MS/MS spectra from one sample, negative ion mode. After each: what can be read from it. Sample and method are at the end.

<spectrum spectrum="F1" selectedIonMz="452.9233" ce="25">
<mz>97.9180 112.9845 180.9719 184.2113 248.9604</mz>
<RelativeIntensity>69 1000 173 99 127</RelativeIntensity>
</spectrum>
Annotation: Reads as salt cluster ion (C7H7O14Na6-). Confidence 0.91. Eluted at 18.4 min.

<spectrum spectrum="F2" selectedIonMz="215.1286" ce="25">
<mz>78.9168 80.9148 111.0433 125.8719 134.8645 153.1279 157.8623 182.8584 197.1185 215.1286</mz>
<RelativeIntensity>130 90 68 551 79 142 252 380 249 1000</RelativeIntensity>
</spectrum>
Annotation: Ion formula probably C11H19O4-. A better scan would help confirm this. Eluted at 18.4 min.

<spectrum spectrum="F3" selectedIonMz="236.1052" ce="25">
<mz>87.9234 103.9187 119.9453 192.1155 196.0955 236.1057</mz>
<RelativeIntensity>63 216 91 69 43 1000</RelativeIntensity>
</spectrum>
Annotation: Likely inorganic or metal-containing ion. A better scan would help confirm this. Confidence 0.78. The spectrum may be mixed. Eluted at 18.4 min.

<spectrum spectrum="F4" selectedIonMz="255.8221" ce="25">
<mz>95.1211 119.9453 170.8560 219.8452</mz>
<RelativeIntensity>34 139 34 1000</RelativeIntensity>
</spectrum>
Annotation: Likely inorganic or metal-containing ion. Confidence 0.65. Eluted at 18.4 min.

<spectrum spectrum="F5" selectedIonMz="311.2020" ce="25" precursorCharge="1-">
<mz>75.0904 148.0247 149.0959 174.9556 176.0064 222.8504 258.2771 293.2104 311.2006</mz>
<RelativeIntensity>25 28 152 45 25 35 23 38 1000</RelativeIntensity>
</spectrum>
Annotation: Ion formula probably C21H27O2-. A better scan would help confirm this. Eluted at 18.5 min.

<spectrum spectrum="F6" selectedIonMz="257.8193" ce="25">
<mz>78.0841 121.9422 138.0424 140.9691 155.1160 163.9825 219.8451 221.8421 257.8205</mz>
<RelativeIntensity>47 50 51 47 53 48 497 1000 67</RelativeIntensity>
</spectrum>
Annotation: Likely inorganic or metal-containing ion. Confidence 0.65. Eluted at 18.5 min.

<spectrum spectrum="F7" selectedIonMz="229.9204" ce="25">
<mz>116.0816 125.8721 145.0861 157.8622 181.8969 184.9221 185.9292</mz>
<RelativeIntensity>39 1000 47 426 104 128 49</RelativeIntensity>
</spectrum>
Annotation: Likely inorganic or metal-containing ion. Confidence 0.80. Eluted at 18.5 min.

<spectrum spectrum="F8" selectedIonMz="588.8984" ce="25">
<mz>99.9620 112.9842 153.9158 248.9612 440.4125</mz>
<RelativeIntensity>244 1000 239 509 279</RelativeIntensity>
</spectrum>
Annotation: Likely inorganic or metal-containing ion. Confidence 0.65. Eluted at 18.5 min.

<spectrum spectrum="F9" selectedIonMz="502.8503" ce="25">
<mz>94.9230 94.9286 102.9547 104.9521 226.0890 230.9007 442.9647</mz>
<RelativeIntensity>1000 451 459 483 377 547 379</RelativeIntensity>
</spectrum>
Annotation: Likely inorganic or metal-containing ion. Confidence 0.80. Eluted at 18.5 min.

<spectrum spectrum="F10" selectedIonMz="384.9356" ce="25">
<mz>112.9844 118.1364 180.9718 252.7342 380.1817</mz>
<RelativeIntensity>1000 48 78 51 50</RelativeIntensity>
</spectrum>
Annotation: Likely inorganic or metal-containing ion. Confidence 0.65. Eluted at 18.5 min.

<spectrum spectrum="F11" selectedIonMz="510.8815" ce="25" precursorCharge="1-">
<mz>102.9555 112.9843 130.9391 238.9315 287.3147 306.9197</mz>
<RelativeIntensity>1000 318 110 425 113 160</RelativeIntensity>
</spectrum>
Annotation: Likely inorganic or metal-containing ion. Confidence 0.80. Eluted at 18.5 min.

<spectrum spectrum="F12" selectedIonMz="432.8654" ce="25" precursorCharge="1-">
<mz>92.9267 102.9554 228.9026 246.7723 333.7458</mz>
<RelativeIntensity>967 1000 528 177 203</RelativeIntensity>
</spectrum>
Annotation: Likely inorganic or metal-containing ion. Confidence 0.80. Eluted at 18.5 min.

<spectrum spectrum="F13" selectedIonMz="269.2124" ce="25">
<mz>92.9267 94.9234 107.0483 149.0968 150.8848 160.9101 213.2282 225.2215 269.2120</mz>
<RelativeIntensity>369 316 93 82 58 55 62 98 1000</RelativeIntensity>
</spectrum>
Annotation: Ion formula probably C16H29O3-. This spectrum alone may not be enough to confirm it. The spectrum may be mixed. Eluted at 18.5 min.

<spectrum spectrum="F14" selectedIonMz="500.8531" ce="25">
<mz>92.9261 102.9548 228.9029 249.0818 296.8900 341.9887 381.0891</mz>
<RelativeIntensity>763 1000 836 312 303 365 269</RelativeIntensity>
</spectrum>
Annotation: Likely inorganic or metal-containing ion. Confidence 0.80. Eluted at 18.5 min.

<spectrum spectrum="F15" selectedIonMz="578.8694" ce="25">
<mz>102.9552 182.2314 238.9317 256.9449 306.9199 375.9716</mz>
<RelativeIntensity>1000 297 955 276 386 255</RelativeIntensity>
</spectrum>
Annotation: Reads as salt cluster ion (C8H8O16ClNa8-). Confidence 0.73. Eluted at 18.5 min.

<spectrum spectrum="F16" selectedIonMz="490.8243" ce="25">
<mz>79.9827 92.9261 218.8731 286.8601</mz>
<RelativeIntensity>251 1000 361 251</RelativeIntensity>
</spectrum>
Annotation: Likely inorganic or metal-containing ion. Confidence 0.65. Eluted at 18.5 min.

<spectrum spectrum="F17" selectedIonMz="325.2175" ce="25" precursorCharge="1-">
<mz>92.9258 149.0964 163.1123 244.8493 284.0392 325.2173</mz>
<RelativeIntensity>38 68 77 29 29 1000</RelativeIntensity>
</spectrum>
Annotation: C22H29O2-; most likely C22H30O2 as [M-H]-. No structure assigned. Confidence 0.72. Eluted at 18.5 min.
Annotated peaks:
325.2173 C22H29O2- precursor
163.1123 C11H15O-
149.0964 C10H13O-

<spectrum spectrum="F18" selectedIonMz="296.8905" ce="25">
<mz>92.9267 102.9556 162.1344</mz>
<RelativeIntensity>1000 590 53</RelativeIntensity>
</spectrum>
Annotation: Reads as salt cluster ion (C3H3O6Cl2Na4-). A better scan would help confirm this. Confidence 0.93. Eluted at 18.5 min.

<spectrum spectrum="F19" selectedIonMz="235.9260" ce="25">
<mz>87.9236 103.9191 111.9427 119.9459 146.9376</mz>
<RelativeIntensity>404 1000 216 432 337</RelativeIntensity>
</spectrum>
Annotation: Likely inorganic or metal-containing ion. Confidence 0.65. Eluted at 18.5 min.

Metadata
Source: Homo sapiens
Acquired on: Thermo Q Exactive Orbitrap
Genotype: STBD1 knockdown (shSTBD1)
Method: negative ion mode
Medium: DMEM with 10% fetal bovine serum
Material: renal cancer cells
Extract: methanol-chloroform lipid extraction
Strain: RCC4
Title: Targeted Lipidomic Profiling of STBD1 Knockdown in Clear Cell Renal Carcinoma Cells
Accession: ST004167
